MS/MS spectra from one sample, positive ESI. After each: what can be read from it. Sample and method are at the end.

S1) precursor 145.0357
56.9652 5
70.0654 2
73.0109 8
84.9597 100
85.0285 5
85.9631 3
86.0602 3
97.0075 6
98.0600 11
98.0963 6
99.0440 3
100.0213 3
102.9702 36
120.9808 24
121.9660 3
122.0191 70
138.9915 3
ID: Small ions: 85.0285 C4H5O2+. Retention time: 0.7 min.

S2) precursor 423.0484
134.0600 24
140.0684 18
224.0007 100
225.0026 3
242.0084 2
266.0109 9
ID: Ranked ion formulas (unconfirmed): C11H16N2NaO14+ (score 0.10, explains 90%). Retention time: 0.7 min.

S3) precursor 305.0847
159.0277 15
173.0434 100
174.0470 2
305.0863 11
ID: Likely formula C11H14N4O5 ([M+Na]+, ion C11H14N4NaO5+). Retention time: 0.7 min.
Candidates for C11H14N4O5 [M+Na]+, with the chance of each: 1-Methylinosine, Cn1cnc2c(ncn2C2OC(CO)C(O)C2O)c1=O: 8%; 6-O-methylinosine, COc1ncnc2c1ncn2C1OC(CO)C(O)C1O: 3%; none of these: 89%

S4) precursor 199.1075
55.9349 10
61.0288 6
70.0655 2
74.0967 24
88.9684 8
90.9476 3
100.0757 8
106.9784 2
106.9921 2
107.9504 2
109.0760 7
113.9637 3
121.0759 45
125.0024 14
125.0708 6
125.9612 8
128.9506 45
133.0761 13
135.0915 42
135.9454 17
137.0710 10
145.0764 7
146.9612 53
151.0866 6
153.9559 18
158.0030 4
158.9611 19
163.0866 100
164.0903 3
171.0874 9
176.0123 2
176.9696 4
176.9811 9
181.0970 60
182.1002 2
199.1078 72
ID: Peaks explained: 181.0970 C9H13N2O2+, 163.0866 C9H11N2O+, 135.0915 C8H11N2+, 121.0759 C7H9N2+. Likely formula C9H14N2O3 ([M+H]+, ion C9H15N2O3+). Retention time: 0.7 min.
Candidates for C9H14N2O3 [M+H]+, with the chance of each: 2-Methyl-3-(2',3',4'-trihydroxybutyl)pyrazine, Cc1nccnc1CC(O)C(O)CO: 25%; 4-(6-methylpyrazin-2-yl)butane-1,2,3-triol, Cc1cncc(CC(O)C(O)CO)n1: 17%; none of these: 58%

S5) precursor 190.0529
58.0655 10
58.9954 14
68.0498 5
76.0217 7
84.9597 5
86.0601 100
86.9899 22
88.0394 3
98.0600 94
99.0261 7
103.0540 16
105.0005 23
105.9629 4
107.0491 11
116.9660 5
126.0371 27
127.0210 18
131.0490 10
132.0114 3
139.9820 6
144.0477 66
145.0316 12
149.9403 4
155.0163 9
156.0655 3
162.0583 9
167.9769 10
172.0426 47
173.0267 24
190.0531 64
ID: Assigned ions: 144.0477 C6H10NOS+, 98.0600 C5H8NO+, 86.0601 C4H8NO+. [M+H-H2O]+ of C7H13NO4S; best candidate, uncertain: 4-[[(1R)-1-carboxy-2-sulfanylethyl]amino]butanoic acid, O=C(O)CCCNC(CS)C(=O)O. Likely class: Carboxylic acids and derivatives. Retention time: 0.7 min.
Candidates, with the chance of each: 4-[[(1R)-1-carboxy-2-sulfanylethyl]amino]butanoic acid, O=C(O)CCCNC(CS)C(=O)O as [M+H-H2O]+: 55%; 2-propanoyl-1,3-thiazolidine-4-carboxylic acid, CCC(=O)C1NC(C(=O)O)CS1 as [M+H]+: 5%; none of these: 40%

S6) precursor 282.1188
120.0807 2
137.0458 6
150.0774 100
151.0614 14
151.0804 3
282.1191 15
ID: Fragments: 151.0614 C6H7N4O+, 150.0774 C6H8N5+, 137.0458 C5H5N4O+. Tentative composition C11H16N5O4+. Likely class: Purine nucleosides. Retention time: 0.8 min.

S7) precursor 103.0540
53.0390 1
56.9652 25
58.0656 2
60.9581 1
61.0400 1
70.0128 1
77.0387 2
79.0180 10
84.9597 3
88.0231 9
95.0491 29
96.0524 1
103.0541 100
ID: Tentative composition C8H7+. Possibly formed in the source. Retention time: 0.8 min.

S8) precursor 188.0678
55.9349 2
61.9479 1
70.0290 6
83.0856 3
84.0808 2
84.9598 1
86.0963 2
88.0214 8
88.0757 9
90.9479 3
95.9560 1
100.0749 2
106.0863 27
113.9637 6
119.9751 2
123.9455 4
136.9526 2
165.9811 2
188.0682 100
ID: The ion is C9H11NNaO2+. This ion alone may not settle the call. Retention time: 0.8 min.

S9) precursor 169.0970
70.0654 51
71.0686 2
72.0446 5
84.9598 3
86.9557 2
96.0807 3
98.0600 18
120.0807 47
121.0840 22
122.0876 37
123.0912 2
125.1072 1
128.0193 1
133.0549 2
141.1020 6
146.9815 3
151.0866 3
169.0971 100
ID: Main product ions: 141.1020 C7H13N2O+, 98.0600 C5H8NO+, 72.0446 C3H6NO+, 70.0654 C4H8N+. Likely formula C8H12N2O2 ([M+H]+, ion C8H13N2O2+). Retention time: 0.8 min.

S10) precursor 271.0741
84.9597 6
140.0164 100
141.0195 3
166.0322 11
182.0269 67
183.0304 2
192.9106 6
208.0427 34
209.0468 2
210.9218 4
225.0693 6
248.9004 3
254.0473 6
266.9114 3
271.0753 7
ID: Main product ions: 254.0473 C11H12NO4S+, 225.0693 C10H13N2O2S+, 208.0427 C10H10NO2S+, 182.0269 C8H8NO2S+, 166.0322 C8H8NOS+, 140.0164 C6H6NOS+. [M+H]+ of C11H14N2O4S, probably 3-(Cystein-S-yl)paracetamol, CC(=O)Nc1ccc(O)c(SCC(N)C(=O)O)c1. Likely class: Carboxylic acids and derivatives. Retention time: 0.8 min.
Candidates for C11H14N2O4S [M+H]+, with the chance of each: 3-(Cystein-S-yl)paracetamol, CC(=O)Nc1ccc(O)c(SCC(N)C(=O)O)c1: 76%; none of these: 24%

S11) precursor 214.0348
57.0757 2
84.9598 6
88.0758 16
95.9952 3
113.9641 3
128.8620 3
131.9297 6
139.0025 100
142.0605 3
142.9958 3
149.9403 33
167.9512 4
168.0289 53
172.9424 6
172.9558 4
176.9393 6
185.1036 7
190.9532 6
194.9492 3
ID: [M+H]+ of C8H7NO6; best candidate, uncertain: 5-((carboxymethyl)-carbamoyl)furan-2-carboxylic acid, O=C(O)CNC(=O)c1ccc(C(=O)O)o1. Likely class: Carboxylic acids and derivatives. Retention time: 0.9 min.
Candidates for C8H7NO6 [M+H]+, with the chance of each: 5-((carboxymethyl)-carbamoyl)furan-2-carboxylic acid, O=C(O)CNC(=O)c1ccc(C(=O)O)o1: 66%; none of these: 34%

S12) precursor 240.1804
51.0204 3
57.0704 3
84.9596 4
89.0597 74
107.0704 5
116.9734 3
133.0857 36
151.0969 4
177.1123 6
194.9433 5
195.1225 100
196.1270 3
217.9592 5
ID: [M+NH4]+ of C10H22O5, probably 3,6,9,12-Tetraoxatetradecan-1-ol, CCOCCOCCOCCOCCO. Likely class: Organooxygen compounds. Retention time: 0.9 min.
Candidates for C10H22O5 [M+NH4]+, with the chance of each: 3,6,9,12-Tetraoxatetradecan-1-ol, CCOCCOCCOCCOCCO: 73%; none of these: 27%

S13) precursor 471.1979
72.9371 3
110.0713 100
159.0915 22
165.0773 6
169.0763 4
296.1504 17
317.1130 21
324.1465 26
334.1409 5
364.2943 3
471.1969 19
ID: Fragment formulas: 317.1130 C16H17N2O5+, 159.0915 C10H11N2+, 110.0713 C5H8N3+. Likely NC(Cc1cnc[nH]1)C(=O)NC(Cc1c[nH]c2ccccc12)C(=O)NC(CCC(=O)O)C(=O)O or a close isomer (C22H26N6O6, [M+H]+). Likely class: Polypeptides. Retention time: 1.0 min.
Candidates for C22H26N6O6 [M+H]+, with the chance of each: NC(Cc1cnc[nH]1)C(=O)NC(Cc1c[nH]c2ccccc12)C(=O)NC(CCC(=O)O)C(=O)O: 77%; none of these: 23%

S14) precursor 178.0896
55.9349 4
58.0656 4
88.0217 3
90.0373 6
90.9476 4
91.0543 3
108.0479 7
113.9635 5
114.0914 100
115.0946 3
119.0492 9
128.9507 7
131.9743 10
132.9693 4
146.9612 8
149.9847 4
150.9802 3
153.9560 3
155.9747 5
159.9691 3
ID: Tentative composition C7H16NO2S+. The call may need more than this one scan. Retention time: 1.0 min.

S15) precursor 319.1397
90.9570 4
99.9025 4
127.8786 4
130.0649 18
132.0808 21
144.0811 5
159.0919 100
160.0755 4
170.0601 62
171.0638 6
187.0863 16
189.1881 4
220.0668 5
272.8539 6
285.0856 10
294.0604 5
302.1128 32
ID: Fragment formulas: 302.1128 C15H16N3O4+, 170.0601 C11H8NO+, 159.0919 C10H11N2+, 132.0808 C9H10N+. Likely Trp-Asn, NC(=O)CC(NC(=O)C(N)Cc1c[nH]c2ccccc12)C(=O)O or a close isomer (C15H18N4O4, [M+H]+). Likely class: Carboxylic acids and derivatives. Retention time: 1.0 min.
Candidates for C15H18N4O4 [M+H]+, with the chance of each: Trp-Asn, NC(=O)CC(NC(=O)C(N)Cc1c[nH]c2ccccc12)C(=O)O: 77%; none of these: 23%

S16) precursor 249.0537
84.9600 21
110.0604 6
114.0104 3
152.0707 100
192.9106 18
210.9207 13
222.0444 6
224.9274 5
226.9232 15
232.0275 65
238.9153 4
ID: [M+NH4]+ of C8H9NO5S; best candidate, uncertain: Paracetamol sulfate, CC(=O)Nc1ccc(OS(=O)(=O)O)cc1. This ion alone may not settle the call. Retention time: 1.0 min.

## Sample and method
Organism or sample type: Homo sapiens
Acquired on: Q Exactive
Method: C18 Polar column, Q Exactive, LC-MS/MS
Material: serum (NIST SRM 1950)
Dose: dilution factor 1
Extract: 80% ethanol
Dataset: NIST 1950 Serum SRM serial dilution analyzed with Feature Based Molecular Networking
Tags: Benchmark
Accession: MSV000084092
